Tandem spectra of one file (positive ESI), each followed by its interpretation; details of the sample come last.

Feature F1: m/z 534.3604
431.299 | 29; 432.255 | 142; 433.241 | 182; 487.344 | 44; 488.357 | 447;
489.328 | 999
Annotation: Candidate ion formulas, none certain: C25H53NNaO9+ (93% of fragment height); C31H52NO4S+ (93% of fragment height). Top candidate: [M+Na]+ of C25H53NO9. Neutral losses: CH2O2 to 488.357. Retention 2.8 min.

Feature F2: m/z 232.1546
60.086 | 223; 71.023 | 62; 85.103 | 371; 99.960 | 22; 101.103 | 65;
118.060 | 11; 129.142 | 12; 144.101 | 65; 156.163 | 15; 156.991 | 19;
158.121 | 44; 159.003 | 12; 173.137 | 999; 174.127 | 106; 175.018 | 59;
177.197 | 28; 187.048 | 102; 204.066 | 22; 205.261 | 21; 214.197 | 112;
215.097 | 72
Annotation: Not annotated. Retention 3.8 min.

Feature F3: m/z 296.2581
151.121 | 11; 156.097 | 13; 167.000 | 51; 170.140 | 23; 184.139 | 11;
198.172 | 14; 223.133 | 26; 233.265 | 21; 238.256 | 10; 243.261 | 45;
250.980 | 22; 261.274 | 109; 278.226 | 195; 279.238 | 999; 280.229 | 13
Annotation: Best ion formula, uncertain: C18H34NO2+. Some main peaks are unassigned, so the spectrum may be mixed. Retention 5.2 min.

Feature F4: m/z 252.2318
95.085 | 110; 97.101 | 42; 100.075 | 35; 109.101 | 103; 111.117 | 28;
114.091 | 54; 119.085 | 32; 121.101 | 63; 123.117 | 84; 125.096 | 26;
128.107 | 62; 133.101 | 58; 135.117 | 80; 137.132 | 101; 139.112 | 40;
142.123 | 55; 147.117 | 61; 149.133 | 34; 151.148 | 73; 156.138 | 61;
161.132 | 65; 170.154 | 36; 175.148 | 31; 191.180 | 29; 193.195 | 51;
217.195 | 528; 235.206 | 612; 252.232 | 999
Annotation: C16H30NO+; most likely C16H29NO as [M+H]+. No structure assigned. Class: Fatty Acyls. (p = 0.85). Retention 16.2 min.

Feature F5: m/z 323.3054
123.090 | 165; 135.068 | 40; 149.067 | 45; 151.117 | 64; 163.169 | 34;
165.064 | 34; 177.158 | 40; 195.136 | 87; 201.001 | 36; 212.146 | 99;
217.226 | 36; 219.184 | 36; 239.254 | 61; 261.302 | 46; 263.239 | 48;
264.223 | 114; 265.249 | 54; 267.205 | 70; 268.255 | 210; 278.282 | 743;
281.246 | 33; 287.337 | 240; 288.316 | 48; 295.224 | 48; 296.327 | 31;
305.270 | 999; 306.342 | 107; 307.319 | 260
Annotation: Best ion formula, uncertain: C20H39N2O+. Retention 18.0 min.

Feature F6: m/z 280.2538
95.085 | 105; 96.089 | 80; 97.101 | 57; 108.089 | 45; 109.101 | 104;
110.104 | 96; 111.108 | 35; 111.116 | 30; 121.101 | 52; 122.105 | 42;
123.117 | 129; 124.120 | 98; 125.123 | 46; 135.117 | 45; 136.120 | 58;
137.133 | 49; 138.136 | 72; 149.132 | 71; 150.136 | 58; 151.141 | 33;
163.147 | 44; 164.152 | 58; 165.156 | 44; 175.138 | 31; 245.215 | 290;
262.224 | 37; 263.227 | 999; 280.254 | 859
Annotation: Neutral losses: NH3 to 263.227. Retention 18.0 min.

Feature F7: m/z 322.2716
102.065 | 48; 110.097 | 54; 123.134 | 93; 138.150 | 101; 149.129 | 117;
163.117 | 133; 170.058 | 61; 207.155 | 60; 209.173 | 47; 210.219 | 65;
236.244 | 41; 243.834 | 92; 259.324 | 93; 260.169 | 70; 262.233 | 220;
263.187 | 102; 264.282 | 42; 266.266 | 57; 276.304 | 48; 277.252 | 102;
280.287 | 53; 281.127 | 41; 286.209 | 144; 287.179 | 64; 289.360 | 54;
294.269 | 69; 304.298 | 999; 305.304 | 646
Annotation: Small ions: 149.129 C6H17N2O2+, 110.097 C7H12N+. Retention 19.6 min.

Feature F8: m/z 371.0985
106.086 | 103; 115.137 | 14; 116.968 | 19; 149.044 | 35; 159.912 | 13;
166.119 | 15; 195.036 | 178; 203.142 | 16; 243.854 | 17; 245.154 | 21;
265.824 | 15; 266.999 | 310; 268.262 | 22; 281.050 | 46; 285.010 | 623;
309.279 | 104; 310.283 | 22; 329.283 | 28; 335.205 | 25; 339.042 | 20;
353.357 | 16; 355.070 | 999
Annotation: Likely siloxane background ion. (p = 0.95). Retention 24.6 min.

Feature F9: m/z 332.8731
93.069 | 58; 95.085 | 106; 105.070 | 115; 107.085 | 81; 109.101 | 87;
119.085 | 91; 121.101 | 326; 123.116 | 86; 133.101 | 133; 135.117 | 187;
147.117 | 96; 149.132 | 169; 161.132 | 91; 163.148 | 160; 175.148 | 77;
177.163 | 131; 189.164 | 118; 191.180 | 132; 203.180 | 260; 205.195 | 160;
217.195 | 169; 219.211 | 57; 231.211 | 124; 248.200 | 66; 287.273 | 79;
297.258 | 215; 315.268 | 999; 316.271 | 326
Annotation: Small ions: 121.101 C9H13+, 105.070 C8H9+, 95.085 C7H11+. Retention 24.8 min.

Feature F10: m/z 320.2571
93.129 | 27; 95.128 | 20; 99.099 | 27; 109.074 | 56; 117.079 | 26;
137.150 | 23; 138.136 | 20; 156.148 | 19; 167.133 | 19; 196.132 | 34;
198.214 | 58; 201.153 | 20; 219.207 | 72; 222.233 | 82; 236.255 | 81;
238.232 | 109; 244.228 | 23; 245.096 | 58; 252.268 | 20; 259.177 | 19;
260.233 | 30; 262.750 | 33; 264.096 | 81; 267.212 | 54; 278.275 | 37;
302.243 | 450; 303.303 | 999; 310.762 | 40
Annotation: Best ion formula, uncertain: C18H35NNaO2+. This ion alone may not settle the call. Some main peaks are unassigned, so the spectrum may be mixed. Retention 25.3 min.

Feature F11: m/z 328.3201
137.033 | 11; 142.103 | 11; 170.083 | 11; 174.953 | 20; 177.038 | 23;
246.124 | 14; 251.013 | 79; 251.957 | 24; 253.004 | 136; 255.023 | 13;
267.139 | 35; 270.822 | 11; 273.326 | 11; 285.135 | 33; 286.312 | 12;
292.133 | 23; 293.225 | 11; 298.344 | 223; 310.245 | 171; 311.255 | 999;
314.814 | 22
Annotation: Best ion formula, uncertain: C20H42NO2+. Some main peaks are unassigned, so the spectrum may be mixed. Retention 35.2 min.

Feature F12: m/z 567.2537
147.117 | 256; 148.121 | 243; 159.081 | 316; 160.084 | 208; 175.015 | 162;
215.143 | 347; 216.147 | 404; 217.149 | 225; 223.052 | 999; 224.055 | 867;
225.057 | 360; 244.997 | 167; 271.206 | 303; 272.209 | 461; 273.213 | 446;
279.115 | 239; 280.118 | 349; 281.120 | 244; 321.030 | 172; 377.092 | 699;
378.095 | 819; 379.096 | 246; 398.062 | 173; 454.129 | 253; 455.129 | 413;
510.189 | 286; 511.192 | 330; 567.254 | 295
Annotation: Neutral losses: C4H8 to 511.192. Small ions: 147.117 C11H15+. Retention 36.7 min.

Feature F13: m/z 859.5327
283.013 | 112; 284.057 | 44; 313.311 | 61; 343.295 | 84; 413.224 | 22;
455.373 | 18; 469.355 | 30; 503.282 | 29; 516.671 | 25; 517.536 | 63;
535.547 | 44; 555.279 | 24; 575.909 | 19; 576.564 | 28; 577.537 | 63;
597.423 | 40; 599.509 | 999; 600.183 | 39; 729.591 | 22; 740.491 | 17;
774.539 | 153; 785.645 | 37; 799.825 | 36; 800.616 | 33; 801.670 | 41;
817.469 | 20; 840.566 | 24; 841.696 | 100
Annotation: Best ion formula, uncertain: C45H80O13P+. Retention 43.6 min.

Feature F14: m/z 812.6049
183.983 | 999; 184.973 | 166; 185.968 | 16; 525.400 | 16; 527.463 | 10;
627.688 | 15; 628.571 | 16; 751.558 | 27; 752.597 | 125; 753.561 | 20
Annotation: Best ion formula, uncertain: C46H85NO8P+. What was isolated is the M+2 isotope of that ion. Retention 56.2 min.

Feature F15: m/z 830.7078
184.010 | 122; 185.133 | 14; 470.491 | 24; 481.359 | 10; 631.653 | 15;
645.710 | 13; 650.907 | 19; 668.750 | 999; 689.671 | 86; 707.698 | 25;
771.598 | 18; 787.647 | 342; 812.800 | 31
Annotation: Ion formula C48H96NO9+; adduct and structure open. This scan alone may not settle the call. Some main peaks are unassigned, so the spectrum may be mixed. Retention 63.7 min.

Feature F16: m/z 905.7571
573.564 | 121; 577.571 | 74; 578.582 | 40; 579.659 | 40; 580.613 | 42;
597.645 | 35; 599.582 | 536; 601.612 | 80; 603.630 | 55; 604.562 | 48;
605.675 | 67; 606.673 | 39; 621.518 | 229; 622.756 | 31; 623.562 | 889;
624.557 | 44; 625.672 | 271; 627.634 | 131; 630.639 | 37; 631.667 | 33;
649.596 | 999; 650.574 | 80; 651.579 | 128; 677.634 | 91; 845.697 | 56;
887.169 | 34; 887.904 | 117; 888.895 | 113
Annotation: Ion formula C57H102NaO6+; adduct and structure open. This scan alone may not settle the call. Retention 70.9 min.

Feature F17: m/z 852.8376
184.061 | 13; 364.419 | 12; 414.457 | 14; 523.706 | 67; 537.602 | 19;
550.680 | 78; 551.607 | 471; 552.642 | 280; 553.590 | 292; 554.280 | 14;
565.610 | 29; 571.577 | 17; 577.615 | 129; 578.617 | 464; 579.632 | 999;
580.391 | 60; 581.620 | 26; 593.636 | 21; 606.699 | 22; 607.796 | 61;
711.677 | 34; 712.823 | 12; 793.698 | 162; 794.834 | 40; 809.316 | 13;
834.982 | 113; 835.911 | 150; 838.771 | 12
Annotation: Best ion formula, uncertain: C54H110NO5+. Retention 73.4 min.

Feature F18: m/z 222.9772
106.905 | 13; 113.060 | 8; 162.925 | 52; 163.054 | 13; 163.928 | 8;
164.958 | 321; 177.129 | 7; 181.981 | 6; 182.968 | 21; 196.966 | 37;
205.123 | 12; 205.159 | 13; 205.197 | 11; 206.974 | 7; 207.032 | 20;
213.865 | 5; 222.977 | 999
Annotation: Likely inorganic or metal-containing ion. (p = 0.80). Retention 87.1 min.

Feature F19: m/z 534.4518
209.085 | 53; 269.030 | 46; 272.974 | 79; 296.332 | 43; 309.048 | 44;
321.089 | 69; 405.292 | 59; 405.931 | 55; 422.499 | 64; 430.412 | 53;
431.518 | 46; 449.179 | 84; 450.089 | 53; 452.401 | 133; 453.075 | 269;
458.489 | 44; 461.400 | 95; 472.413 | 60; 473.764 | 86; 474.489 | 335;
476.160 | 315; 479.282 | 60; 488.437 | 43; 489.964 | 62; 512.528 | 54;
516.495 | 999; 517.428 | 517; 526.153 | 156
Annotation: Best ion formula, uncertain: C33H60NO4+. Retention 87.9 min.

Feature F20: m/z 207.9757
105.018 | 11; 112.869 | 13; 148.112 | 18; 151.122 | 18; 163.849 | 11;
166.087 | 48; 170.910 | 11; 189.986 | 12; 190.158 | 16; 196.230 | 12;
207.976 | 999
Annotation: Unknown. Retention 90.1 min.

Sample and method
Source: Homo sapiens
MS platform: LTQ Orbitrap Velos
Preparation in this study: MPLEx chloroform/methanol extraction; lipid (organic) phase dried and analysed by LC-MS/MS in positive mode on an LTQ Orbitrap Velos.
Material: Calu-3 2B4 cells
Time: 12 hours
Treatment: MERS-CoV delta35 mutant infection
Method: lipidomics, positive mode
Project: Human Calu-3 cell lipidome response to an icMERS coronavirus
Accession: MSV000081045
